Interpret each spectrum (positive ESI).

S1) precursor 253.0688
55.055 52 C4H7+
73.066 323 C4H9O+
86.097 66
101.060 109 C5H9O2+
105.071 51 C8H9+
107.050 152 C7H7O+
107.086 113 C8H11+
109.029 77 C6H5O2+
111.006 83 C3H4NaO3+
113.964 132
120.081 68
121.029 346 C7H5O2+
131.071 109 C6H11O3+
131.975 74
135.081 88 C9H11O+
143.071 999
144.074 90
151.039 198 C8H7O3+
155.068 68 C6H12NaO3+ loss of C4H2O3
163.076 62
165.053 57 C7H10NaO3+ loss of C3H4O3
165.091 87
181.087 54
197.117 49
206.130 81
211.145 109
224.081 50
253.069 228 precursor
Tentative composition C10H14NaO6+. Estimated probability 0.59. Retention 324 s.

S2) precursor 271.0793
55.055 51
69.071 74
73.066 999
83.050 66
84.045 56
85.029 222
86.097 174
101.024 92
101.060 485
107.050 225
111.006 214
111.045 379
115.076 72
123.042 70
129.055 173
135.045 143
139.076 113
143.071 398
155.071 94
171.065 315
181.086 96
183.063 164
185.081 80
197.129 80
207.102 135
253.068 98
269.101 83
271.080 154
By mass alone: 155.071 C8H11O3+, 129.055 C6H9O3+, 115.076 C6H11O2+, 111.045 C6H7O2+, 107.050 C7H7O+, 101.060 C5H9O2+, 101.024 C4H5O3+, 85.029 C4H5O2+, 84.045 C4H6NO+, 83.050 C5H7O+. Formula: undetermined. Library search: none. Retention 324 s.

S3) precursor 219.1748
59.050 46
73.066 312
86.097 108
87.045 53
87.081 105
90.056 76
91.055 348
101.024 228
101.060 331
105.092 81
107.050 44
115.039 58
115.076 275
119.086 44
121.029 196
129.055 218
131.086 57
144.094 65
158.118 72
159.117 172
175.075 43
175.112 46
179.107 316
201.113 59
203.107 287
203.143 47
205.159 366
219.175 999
By mass alone: 159.117 C12H15+, 131.086 C10H11+, 119.086 C9H11+, 107.050 C7H7O+, 91.055 C7H7+, 87.081 C5H11O+. Possible markers: 91.055 (benzyl or tropylium). Formula: undetermined. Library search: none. Retention 321 s.

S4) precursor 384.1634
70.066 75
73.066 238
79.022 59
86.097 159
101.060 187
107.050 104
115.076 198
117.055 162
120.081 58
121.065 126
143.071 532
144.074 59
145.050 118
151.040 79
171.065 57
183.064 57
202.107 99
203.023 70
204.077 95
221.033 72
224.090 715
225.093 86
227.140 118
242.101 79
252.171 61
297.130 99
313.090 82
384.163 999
By mass alone: 121.065 C8H9O+, 120.081 C8H10N+, 117.055 C5H9O3+, 115.076 C6H11O2+, 107.050 C7H7O+, 101.060 C5H9O2+, 86.097 C5H12N+. Possible markers: 86.097 (leucine or isoleucine immonium). Formula: undetermined. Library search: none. Retention 322 s.

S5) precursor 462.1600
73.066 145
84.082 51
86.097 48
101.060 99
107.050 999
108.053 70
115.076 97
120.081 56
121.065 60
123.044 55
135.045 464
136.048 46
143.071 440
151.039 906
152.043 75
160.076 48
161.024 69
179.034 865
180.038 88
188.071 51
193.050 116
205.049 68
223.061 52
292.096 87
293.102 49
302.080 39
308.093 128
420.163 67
By mass alone: 123.044 C7H7O2+, 121.065 C8H9O+, 120.081 C8H10N+, 115.076 C6H11O2+, 107.050 C7H7O+, 101.060 C5H9O2+, 84.082 C5H10N+. Formula: undetermined. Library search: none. Retention 320 s.

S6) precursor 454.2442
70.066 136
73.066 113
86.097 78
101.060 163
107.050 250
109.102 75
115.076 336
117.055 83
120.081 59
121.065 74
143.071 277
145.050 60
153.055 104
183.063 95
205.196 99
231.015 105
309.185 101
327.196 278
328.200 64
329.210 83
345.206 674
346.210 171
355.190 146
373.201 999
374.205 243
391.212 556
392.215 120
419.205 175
By mass alone: 145.050 C6H9O4+, 121.065 C8H9O+, 120.081 C8H10N+, 117.055 C5H9O3+, 115.076 C6H11O2+, 109.102 C8H13+, 107.050 C7H7O+, 101.060 C5H9O2+, 86.097 C5H12N+. Formula candidates: C23H36NO8+ 0.32. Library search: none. Retention 320 s.

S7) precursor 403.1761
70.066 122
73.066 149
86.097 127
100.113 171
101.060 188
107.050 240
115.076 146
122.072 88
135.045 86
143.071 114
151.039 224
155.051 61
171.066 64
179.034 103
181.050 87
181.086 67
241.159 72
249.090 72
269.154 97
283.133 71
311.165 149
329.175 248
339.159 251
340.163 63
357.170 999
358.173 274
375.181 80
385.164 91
By mass alone: 171.066 C8H11O4+, 122.072 C6H8N3+, 115.076 C6H11O2+, 107.050 C7H7O+, 101.060 C5H9O2+, 100.113 C6H14N+, 86.097 C5H12N+. Formula: undetermined. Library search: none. Retention 321 s.

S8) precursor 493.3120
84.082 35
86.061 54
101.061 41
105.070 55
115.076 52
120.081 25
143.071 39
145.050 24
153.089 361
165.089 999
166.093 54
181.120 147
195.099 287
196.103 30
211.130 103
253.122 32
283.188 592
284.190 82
By mass alone: 115.076 C6H11O2+, 105.070 C8H9+, 86.061 C4H8NO+. Formula: undetermined. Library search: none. Retention 322 s.

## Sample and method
Organism or sample type: Fusarium fujikuroi
Acquired on: Q Exactive
Treatment: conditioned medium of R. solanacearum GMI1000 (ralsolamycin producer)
Material: culture extract
Medium: high-nitrogen ICI medium (60 mM NH4NO3)
Dataset: Fusarium
Accession: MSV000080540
